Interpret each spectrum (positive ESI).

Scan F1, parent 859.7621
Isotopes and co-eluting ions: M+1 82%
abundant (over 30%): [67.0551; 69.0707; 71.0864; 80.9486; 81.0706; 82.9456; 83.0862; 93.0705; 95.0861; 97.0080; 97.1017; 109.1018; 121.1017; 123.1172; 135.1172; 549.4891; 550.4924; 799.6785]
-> Ion formula probably C54H100NO6+. What was isolated is the M+1 isotope of that ion. Confidence 0.87. tR 19.4 min. CE 27.5.

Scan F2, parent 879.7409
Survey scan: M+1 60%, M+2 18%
abundant (over 30%): [597.4865 [C37H66NaO4+]; 879.7427 [precursor]]
less abundant (10 to 30%): [575.5045; 625.5175 [C39H70NaO4+]]
low abundance (up to 10%): [67.0546 [C5H7+]; 69.0702 [C5H9+]; 81.0701 [C6H9+]; 83.0857 [C6H11+]; 95.0861 [C7H11+]; 97.1018 [C7H13+]; 109.1017 [C8H13+]; 111.1173 [C8H15+]; 121.1016 [C9H13+]; 123.1172 [C9H15+]; 135.1171 [C10H15+]; 237.2216 [C16H29O+]; 265.2530 [C18H33O+]; 603.5359]
-> Likely formula C55H100O6 ([M+Na]+, ion C55H100NaO6+). Confidence 0.88. tR 20.2 min. CE 27.5.

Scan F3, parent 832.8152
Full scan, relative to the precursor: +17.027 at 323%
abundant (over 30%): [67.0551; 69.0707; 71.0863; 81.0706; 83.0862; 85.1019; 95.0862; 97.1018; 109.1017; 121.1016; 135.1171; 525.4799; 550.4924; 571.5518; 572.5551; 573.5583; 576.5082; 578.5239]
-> Small ions: 135.1171 C10H15+, 121.1016 C9H13+, 109.1017 C8H13+, 97.1018 C7H13+, 95.0862 C7H11+, 85.1019 C6H13+, 83.0862 C6H11+, 81.0706 C6H9+, 71.0863 C5H11+, 69.0707 C5H9+, 67.0551 C5H7+. tR 20.4 min. CE 27.5.

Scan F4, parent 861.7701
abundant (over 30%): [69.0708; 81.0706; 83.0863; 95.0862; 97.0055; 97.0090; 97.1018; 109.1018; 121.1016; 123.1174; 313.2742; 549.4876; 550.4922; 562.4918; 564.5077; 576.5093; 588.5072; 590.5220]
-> Ion formula probably C54H102NO6+. tR 20.4 min. CE 27.5.

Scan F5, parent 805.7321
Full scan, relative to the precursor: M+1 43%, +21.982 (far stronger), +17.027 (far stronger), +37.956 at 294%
abundant (over 30%): [57.0708 [C4H9+]; 71.0863 [C5H11+]; 81.0706 [C6H9+]; 83.0862 [C6H11+]; 85.1019 [C6H13+]; 95.0861 [C7H11+]; 97.1018 [C7H13+]; 109.1017 [C8H13+]; 549.4889 [C35H65O4+]; 551.5045 [C35H67O4+]]
less abundant (10 to 30%): [67.0551 [C5H7+]; 69.0707 [C5H9+]; 121.1015 [C9H13+]; 123.1172 [C9H15+]; 135.1171 [C10H15+]; 237.2216 [C16H29O+]; 239.2377 [C16H31O+]; 313.2738 [C19H37O3+]]
-> Ion formula probably C51H97O6+. tR 20.5 min. CE 27.5.

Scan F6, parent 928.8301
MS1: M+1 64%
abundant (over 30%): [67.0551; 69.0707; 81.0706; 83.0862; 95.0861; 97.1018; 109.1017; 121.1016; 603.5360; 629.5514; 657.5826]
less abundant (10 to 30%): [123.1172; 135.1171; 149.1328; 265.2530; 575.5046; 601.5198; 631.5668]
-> Ion formula probably C59H108NO6+. tR 21.2 min. CE 27.5.

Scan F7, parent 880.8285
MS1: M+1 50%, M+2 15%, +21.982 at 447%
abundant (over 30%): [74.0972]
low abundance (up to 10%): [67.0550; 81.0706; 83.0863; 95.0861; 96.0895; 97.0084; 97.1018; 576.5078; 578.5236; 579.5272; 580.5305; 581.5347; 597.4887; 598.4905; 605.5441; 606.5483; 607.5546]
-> Small ions: 95.0861 C7H11+, 83.0863 C6H11+, 81.0706 C6H9+, 74.0972 C4H12N+. tR 21.9 min. CE 27.5.

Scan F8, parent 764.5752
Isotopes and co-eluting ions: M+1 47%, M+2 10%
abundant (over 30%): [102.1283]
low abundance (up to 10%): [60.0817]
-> Small ions: 102.1283 C6H16N+, 60.0817 C3H10N+. tR 29.2 min. CE 27.5.

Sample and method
Source: Homo sapiens
MS platform: Thermo Q Exactive Orbitrap
Run details: extract: hexane phase; material: Adipocyte spheroids; treatment: adipogenic differentiation cocktail; time: day 12; method: hexane phase; reversed phase C18; positive mode; strain: TERT-hWA
Study: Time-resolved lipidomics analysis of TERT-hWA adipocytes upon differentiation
